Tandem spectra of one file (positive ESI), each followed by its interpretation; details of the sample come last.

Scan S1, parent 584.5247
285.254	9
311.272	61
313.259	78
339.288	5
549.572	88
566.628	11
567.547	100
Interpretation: Tentative composition C35H70NO5+. Much of the strong signal is not assigned to this ion. Retention 3444 s.

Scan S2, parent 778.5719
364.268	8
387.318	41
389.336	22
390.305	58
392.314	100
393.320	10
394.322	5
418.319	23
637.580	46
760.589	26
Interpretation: Tentative composition C45H81NO7P+. This scan alone may not settle the call. Retention 3456 s.

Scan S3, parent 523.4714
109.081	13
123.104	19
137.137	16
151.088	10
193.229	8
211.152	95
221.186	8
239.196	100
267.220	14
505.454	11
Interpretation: Ion formula C33H63O4+; adduct and structure open. This scan alone may not settle the call. Retention 3418 s.

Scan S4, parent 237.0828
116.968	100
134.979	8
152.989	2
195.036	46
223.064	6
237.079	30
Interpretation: Reads as calcium adduct ion (CaC8H21O3S+). Retention 3468 s.

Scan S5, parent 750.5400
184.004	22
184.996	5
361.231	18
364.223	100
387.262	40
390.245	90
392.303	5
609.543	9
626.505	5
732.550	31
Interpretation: Ion formula C43H77NO7P+; adduct and structure open. This scan alone may not settle the call. Retention 3382 s.

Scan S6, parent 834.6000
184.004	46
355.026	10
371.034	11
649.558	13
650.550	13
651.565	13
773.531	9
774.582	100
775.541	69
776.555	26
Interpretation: Tentatively the lipid PC 40:6 (C48H84NO8P, [M+H]+). Retention 3413 s.
Assigned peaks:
- 774.582: C46H81NO6P+
- 776.555: C45H79NO7P+

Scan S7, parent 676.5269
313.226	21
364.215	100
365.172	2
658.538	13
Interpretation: Tentative composition C37H75NO7P+. Retention 3397 s.
Assigned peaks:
- 364.215: C21H33O3P+•

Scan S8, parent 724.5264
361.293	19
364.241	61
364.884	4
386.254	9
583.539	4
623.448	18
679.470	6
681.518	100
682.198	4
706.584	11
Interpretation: Tentative composition C41H75NO7P+. Retention 3421 s.

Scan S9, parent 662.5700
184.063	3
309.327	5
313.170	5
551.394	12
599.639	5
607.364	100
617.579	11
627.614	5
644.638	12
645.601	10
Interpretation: Ion formula C41H76NO5+; adduct and structure open. This scan alone may not settle the call. Much of the strong signal is not assigned to this ion. Retention 3462 s.

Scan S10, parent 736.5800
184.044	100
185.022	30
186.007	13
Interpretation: Tentative composition C40H83NO8P+. Class: Glycerophospholipids. This scan alone may not settle the call. Retention 3408 s.
Assigned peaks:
- 185.022: C4H10O6P+
- 186.007: C7H7O4P+•

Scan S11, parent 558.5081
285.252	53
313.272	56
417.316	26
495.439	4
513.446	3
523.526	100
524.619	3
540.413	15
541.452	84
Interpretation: Tentative composition C33H68NO5+. Much of the strong signal is not assigned to this ion. Retention 3417 s.

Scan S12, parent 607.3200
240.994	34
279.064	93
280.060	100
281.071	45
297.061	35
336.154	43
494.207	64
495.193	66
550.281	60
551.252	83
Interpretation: Tentative composition C33H51O6P2+. What was isolated is the M+2 isotope of that ion. Retention 3362 s.

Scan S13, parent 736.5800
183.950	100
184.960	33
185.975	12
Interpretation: Tentative composition C40H83NO8P+. This scan alone may not settle the call. Much of the strong signal is not assigned to this ion. Retention 3471 s.

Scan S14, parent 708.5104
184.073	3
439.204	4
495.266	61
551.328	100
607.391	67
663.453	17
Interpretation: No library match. Ranked ion formulas (unconfirmed): C44H71NO4P+, score 0.12. Neutral losses: C2H7N to 663.453. Retention 3441 s.

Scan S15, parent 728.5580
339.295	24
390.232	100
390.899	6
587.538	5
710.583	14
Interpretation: Ion formula C41H79NO7P+; adduct and structure open. Class: Glycerophospholipids. This scan alone may not settle the call. Retention 3435 s.
Assigned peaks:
- 390.232: C23H35O3P+•
- 587.538: C39H71O3+

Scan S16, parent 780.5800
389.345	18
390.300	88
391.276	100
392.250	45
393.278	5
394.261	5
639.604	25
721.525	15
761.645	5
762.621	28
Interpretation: Tentative composition C45H81NO7P+. What was isolated is the M+2 isotope of that ion. Retention 3419 s.

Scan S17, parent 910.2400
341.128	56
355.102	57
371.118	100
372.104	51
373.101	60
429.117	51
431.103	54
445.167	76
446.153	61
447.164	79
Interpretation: Likely siloxane background ion. This scan alone may not settle the call. Retention 3435 s.

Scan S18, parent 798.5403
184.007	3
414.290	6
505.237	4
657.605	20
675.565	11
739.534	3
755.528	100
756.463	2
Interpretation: Ion formula C45H78NNaO7P+; adduct and structure open. This scan alone may not settle the call. Retention 3406 s.

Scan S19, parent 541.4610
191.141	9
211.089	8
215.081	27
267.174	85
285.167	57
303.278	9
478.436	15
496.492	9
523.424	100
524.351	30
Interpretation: Ion formula C36H61O3+; adduct and structure open. This scan alone may not settle the call. Much of the strong signal is not assigned to this ion. Retention 3479 s.

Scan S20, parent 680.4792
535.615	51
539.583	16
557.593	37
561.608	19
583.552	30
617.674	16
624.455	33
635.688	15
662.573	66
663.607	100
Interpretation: Tentative composition C42H67NO4P+. Another ion of the same compound would help confirm this. Much of the strong signal is not assigned to this ion. Retention 3445 s.

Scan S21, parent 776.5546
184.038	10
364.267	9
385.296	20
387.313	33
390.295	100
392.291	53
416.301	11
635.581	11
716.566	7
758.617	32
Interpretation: Ion formula C45H79NO7P+; adduct and structure open. This scan alone may not settle the call. Retention 3376 s.

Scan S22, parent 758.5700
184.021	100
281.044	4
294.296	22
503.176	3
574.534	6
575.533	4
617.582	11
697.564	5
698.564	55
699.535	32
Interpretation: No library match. Ranked ion formulas (unconfirmed): C42H81NO8P+, score 0.54. If right, neutral C42H80NO8P, [M+H]+. Retention 3412 s.

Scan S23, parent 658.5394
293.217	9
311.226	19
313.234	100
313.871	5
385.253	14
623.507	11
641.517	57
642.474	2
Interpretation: Tentative composition C41H72NO5+. Retention 3422 s.

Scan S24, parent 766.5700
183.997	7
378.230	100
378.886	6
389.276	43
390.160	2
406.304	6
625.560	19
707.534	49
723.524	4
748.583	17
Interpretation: Tentative composition C44H81NO7P+. This scan alone may not settle the call. Retention 3485 s.

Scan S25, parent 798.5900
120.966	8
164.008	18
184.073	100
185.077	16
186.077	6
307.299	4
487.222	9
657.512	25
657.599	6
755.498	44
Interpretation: Tentative composition C45H83NO8P+. What was isolated is the M+2 isotope of that ion. Retention 3466 s.

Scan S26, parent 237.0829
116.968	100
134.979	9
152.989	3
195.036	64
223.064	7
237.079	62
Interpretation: Reads as calcium adduct ion (CaC8H21O3S+). Retention 3383 s.

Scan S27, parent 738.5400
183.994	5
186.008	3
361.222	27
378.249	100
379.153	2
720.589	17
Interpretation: Tentative composition C42H77NO7P+. This scan alone may not settle the call. Retention 3372 s.

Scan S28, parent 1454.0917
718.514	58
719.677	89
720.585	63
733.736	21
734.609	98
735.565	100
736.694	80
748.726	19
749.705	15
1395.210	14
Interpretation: Tentative composition C80H156N2NaO14P2+. Another ion of the same compound would help confirm this. Much of the strong signal is not assigned to this ion. Retention 3428 s.

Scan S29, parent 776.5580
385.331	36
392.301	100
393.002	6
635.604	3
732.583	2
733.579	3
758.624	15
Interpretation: Tentative composition C45H79NO7P+. Retention 3434 s.

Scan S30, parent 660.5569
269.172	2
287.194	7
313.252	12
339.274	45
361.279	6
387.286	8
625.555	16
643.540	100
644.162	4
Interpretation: Tentative composition C41H74NO5+. This scan alone may not settle the call. Retention 3475 s.

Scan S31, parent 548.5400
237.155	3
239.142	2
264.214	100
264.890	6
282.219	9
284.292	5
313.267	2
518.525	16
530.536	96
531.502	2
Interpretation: Ion formula C36H70NO2+; adduct and structure open. This scan alone may not settle the call. Retention 3461 s.

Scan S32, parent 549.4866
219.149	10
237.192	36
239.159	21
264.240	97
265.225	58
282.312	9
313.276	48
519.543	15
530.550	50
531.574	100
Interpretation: Tentative composition C35H65O4+. This scan alone may not settle the call. Much of the strong signal is not assigned to this ion. Retention 3454 s.

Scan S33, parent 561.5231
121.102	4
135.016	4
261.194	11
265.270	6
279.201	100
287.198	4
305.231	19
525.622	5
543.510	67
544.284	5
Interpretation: Tentative composition C37H69O3+. This scan alone may not settle the call. Much of the strong signal is not assigned to this ion. Retention 3422 s.

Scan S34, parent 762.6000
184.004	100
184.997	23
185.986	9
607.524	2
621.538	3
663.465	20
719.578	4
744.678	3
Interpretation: Tentative composition C42H85NO8P+. This scan alone may not settle the call. Retention 3486 s.

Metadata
Sample origin: Mus musculus
Mass spectrometer: LTQ Orbitrap Velos
This injection: time: 7 days; method: lipidomics LC-MS/MS positive mode, LTQ Orbitrap Velos; material: lung
Dataset: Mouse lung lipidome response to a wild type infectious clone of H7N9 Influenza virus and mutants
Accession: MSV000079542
